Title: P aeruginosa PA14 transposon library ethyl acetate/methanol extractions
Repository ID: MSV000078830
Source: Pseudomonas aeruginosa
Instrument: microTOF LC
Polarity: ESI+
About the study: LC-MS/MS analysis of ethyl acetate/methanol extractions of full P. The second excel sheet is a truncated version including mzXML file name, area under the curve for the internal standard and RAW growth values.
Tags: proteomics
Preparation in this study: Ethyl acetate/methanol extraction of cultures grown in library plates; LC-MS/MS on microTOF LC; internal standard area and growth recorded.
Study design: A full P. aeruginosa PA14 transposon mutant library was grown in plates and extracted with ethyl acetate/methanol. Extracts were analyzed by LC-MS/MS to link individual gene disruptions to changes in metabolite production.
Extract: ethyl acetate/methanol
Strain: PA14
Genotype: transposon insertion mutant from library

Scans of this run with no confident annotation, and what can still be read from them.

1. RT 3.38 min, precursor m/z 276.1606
{130.0643, 5%} <C9H8N+>
{145.0661, 4%} <C10H9O+>
{146.0563, 17%}
{147.0659, 13%}
{159.0706, 13%}
{170.0570, 5%}
{174.0534, 11%} <C10H8NO2+>
{175.0628, 32%}
{176.0713, 26%} <C10H10NO2+>
{183.0640, 9%}
{184.0709, 9%}
{186.0539, 18%}
{187.0613, 5%}
{189.0718, 6%}
{192.0672, 5%} <C10H10NO3+ (C6H12 lost)>
{198.0898, 9%} <C13H12NO+ (C3H10O2 lost)>
{202.0845, 14%} <C12H12NO2+ (C4H10O lost)>
{203.0824, 5%}
{258.1490, 100%} <C16H20NO2+ (H2O lost)>
{259.1518, 16%}
{274.1683, 9%}
{276.1637, 9%}
C16H22NO3+; most likely C16H21NO3 as [M+H]+. No structure assigned.

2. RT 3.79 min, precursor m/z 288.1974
{68.0158, 6%}
{130.0618, 7%}
{146.0580, 9%}
{158.0619, 12%} <C10H8NO+>
{159.0679, 76%}
{160.0768, 21%} <C10H10NO+>
{161.0688, 6%}
{162.0531, 7%} <C9H8NO2+>
{172.0770, 24%} <C11H10NO+>
{175.0581, 11%}
{184.0750, 14%}
{185.0876, 11%}
{186.0597, 17%}
{188.0825, 6%}
{189.0811, 9%}
{198.0911, 43%}
{212.1067, 11%}
{268.1670, 6%}
{270.1852, 100%} <C18H24NO+ (H2O lost)>
{271.1914, 24%}
{286.1819, 28%}
{288.1950, 11%} <C18H26NO2+ (precursor)>
Ion formula probably C18H26NO2+. This scan alone may not settle the call.

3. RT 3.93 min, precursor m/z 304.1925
{146.0573, 3%}
{158.0633, 8%}
{159.0715, 15%}
{160.0800, 7%}
{161.0529, 3%}
{162.0538, 5%} <C9H8NO2+>
{172.0747, 4%}
{175.0648, 16%}
{176.0725, 13%} <C10H10NO2+>
{183.0663, 7%}
{184.0777, 12%}
{185.0829, 2%}
{186.0575, 7%}
{188.0729, 3%}
{198.0918, 21%}
{199.1055, 5%}
{212.1087, 3%}
{226.1264, 5%}
{268.1760, 4%}
{286.1806, 100%} <C18H24NO2+ (H2O lost)>
{287.1836, 22%}
{304.1894, 18%} <C18H26NO3+ (precursor)>
Ion formula probably C18H26NO3+. This scan alone may not settle the call.

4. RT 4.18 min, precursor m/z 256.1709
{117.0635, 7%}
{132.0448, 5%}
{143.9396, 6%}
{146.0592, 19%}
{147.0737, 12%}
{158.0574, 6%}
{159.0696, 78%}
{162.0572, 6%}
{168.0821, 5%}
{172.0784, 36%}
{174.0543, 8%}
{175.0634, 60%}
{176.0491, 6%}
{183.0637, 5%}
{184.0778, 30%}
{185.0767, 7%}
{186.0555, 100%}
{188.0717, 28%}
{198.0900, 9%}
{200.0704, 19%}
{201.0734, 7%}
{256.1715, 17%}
Ion formula probably C17H22NO+. Much of the strong signal is not assigned to this ion.

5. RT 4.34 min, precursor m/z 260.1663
{95.0452, 1%}
{132.0449, 1%}
{133.0544, 1%}
{146.0593, 8%} <C9H8NO+>
{147.0675, 5%}
{148.0711, 2%}
{159.0690, 8%}
{160.0754, 1%}
{162.0599, 1%}
{174.0626, 1%}
{175.0632, 50%}
{176.0663, 8%}
{184.0755, 1%}
{186.0562, 18%}
{187.0553, 3%}
{188.0704, 11%} <C11H10NO2+ (C5H12 lost)>
{189.0779, 1%}
{190.0721, 1%}
{200.0736, 1%}
{201.0760, 1%}
{258.1494, 14%}
{260.1656, 100%} <C16H22NO2+ (precursor)>
C16H22NO2+; most likely C16H21NO2 as [M+H]+. No structure assigned.
Possible structures for C16H21NO2 [M+H]+ (probability): 2-heptyl-3-hydroxy-4(1H)-Quinolone, CCCCCCCc1nc2ccccc2c(O)c1O (38%) | something else (62%)

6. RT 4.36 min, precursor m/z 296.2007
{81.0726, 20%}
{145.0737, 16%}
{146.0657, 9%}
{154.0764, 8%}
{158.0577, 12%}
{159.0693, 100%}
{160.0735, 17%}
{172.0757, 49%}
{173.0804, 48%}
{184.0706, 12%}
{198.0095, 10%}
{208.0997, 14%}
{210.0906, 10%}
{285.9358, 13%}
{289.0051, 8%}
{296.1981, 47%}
Ion formula probably C20H26NO+. This scan alone may not settle the call.

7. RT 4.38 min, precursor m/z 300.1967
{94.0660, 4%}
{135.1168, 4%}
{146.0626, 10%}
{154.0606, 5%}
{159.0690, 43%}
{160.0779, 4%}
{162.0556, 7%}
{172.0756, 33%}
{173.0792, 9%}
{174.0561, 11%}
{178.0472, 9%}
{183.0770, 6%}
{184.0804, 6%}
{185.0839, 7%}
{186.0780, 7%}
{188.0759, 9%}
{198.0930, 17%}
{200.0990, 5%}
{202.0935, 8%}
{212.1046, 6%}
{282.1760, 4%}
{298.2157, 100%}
C19H26NO2+; most likely C19H25NO2 as [M+H]+. No structure assigned.

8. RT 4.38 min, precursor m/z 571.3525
{185.0182, 2%}
{186.0540, 4%}
{205.0400, 3%}
{226.1190, 3%}
{240.1417, 7%}
{255.1968, 3%}
{270.1704, 3%}
{276.1588, 3%}
{284.2063, 3%}
{285.2035, 3%}
{286.1792, 100%} <C18H24NO2+>
{287.1840, 22%}
{288.1964, 22%} <C18H26NO2+>
{289.2111, 6%} <C14H29N2O4+>
{300.1857, 6%}
{312.0929, 4%}
{314.2846, 3%}
{344.9312, 3%}
{353.1120, 2%}
{395.2133, 3%}
{437.1805, 3%}
{440.2200, 3%}
Ion formula probably C36H47N2O4+. This ion alone may not settle the call.

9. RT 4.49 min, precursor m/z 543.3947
{158.9970, 2%}
{159.0693, 3%}
{160.0717, 2%}
{172.0831, 1%}
{185.0879, 3%}
{186.0952, 2%}
{225.0185, 2%}
{245.1762, 2%}
{259.9438, 2%}
{261.0240, 2%}
{269.2543, 6%}
{270.1866, 27%} <C18H24NO+>
{271.1882, 9%}
{272.0882, 1%}
{272.2011, 100%} <C18H26NO+>
{273.2043, 12%}
{286.1801, 1%}
{287.1773, 1%}
{288.1921, 3%}
{341.2247, 1%}
{376.4350, 2%}
{460.1407, 2%}
Ion formula probably C36H51N2O2+.

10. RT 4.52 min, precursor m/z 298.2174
{158.0618, 3%} <C10H8NO+>
{159.0684, 48%}
{160.0751, 8%} <C10H10NO+>
{172.0764, 42%} <C11H10NO+>
{173.0822, 12%}
{174.0871, 1%}
{183.0721, 4%}
{184.0773, 4%} <C12H10NO+>
{185.0811, 3%}
{186.0851, 4%}
{188.0652, 1%}
{196.0730, 1%}
{197.0779, 2%}
{198.0873, 3%}
{199.0970, 2%}
{200.1121, 2%}
{210.0900, 1%}
{212.1015, 2%}
{224.1036, 2%}
{225.1138, 2%}
{296.1996, 8%}
{298.2177, 100%} <C20H28NO+ (precursor)>
[M+H]+ of C20H27NO; a weak lead is CCCCCCCCC=CCc1cc(=O)c2ccccc2[nH]1 or something close to it. Likely class: Quinolines and derivatives.
Possible structures for C20H27NO [M+H]+ (probability): CCCCCCCCC=CCc1cc(=O)c2ccccc2[nH]1 (51%) | 2-[(E)-dec-1-enyl]-1-methylquinolin-4-one, CCCCCCCCC=Cc1cc(=O)c2ccccc2n1C (6%) | 2-octyl-1-prop-1-enylquinolin-4-one, CC=Cn1c(CCCCCCCC)cc(=O)c2ccccc21 (4%) | something else (39%)

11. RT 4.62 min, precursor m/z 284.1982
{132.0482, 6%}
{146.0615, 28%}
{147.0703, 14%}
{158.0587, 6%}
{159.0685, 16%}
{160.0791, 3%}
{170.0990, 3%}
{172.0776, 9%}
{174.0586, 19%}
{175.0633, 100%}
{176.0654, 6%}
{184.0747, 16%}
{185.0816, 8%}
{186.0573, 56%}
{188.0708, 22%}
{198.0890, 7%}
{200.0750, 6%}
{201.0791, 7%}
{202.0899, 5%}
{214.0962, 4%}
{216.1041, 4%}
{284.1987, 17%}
Likely calcium adduct ion: CaC13H30N3O+.

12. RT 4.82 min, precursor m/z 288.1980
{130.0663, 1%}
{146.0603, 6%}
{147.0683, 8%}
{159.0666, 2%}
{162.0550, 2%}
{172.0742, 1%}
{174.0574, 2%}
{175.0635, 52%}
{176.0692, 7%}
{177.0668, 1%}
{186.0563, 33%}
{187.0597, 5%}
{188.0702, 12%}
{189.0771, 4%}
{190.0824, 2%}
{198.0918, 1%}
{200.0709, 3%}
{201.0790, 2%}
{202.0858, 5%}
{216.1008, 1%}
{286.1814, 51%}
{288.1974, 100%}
Likely calcium adduct ion: CaC17H30N+.

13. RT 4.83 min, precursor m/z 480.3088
{83.0878, 6%}
{93.0734, 5%}
{95.0863, 5%} <C7H11+>
{97.1048, 5%}
{98.0576, 4%}
{107.0881, 6%}
{125.1001, 16%}
{129.0591, 5%}
{135.1168, 16%} <C10H15+>
{143.1055, 20%} <C8H15O2+>
{153.1252, 27%}
{171.1379, 5%} <C10H19O2+>
{198.0544, 4%}
{206.2008, 5%}
{247.2427, 10%} <C18H31+>
{265.2658, 10%}
{308.2967, 14%} <C20H38NO+>
{325.1115, 4%}
{339.2901, 100%} <C21H39O3+>
{340.2869, 8%} <C20H38NO3+>
{341.2990, 11%}
{434.2224, 5%}
C23H47NO7P+; most likely C23H46NO7P as [M+H]+. No structure assigned. Likely class: Glycerophospholipids.

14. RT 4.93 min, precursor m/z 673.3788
{129.0541, 5%}
{169.0499, 9%} <C8H9O4+>
{185.0095, 5%} <C7H5O6+>
{211.1309, 12%}
{221.0297, 4%} <C7H9O8+>
{231.0144, 5%} <C8H7O8+>
{263.0420, 7%} <C9H11O9+>
{315.1039, 45%}
{316.1101, 10%}
{333.1195, 8%} <C14H21O9+>
{349.1248, 4%}
{357.1934, 4%} <C18H29O7+>
{381.2603, 88%}
{382.2696, 5%}
{409.0983, 5%}
{503.2421, 22%} <C22H40NaO11+>
{504.2437, 4%}
{519.1986, 3%}
{527.3168, 22%} <C26H48NaO9+>
{528.3195, 8%}
{537.2174, 4%}
{673.3741, 100%} <C32H58NaO13+ (precursor)>
[M+Na]+ of C32H58O13; a weak lead is Rha-Rha-C10-C10, CCCCCCCC(CC(=O)O)OC(=O)CC(CCCCCCC)OC1OC(C)C(O)C(O)C1OC1OC(C)C(O)C(O)C1O or something close to it. Likely class: Fatty Acyls.
Possible structures for C32H58O13 [M+Na]+ (probability): Rha-Rha-C10-C10, CCCCCCCC(CC(=O)O)OC(=O)CC(CCCCCCC)OC1OC(C)C(O)C(O)C1OC1OC(C)C(O)C(O)C1O (64%) | CCCCCCCC(CC(=O)O)OC(=O)CC(CCCCCCC)OC1OC(C)C(O)C(OC2OC(C)C(O)C(O)C2O)C1O (6%) | CCCCCCCC(CC(=O)O)OC(=O)CC(CCCCCCC)OC1(OC2OC(C)C(O)C(O)C2O)COC(C)C(O)C1O (5%) | CCCCCC(C)C(CC(=O)O)OC(=O)CC(OC1OC(C)C(O)C(O)C1OC1OC(C)C(O)C(O)C1O)C(C)CCCCC (4%) | something else (21%)

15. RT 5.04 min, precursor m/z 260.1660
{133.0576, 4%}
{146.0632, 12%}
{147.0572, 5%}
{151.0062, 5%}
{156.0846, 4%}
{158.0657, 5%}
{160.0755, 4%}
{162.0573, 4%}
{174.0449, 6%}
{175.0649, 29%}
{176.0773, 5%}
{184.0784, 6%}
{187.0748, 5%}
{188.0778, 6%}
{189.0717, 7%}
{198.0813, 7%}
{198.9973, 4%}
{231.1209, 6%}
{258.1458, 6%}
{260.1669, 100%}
Ion formula probably C16H22NO2+. This scan alone may not settle the call.
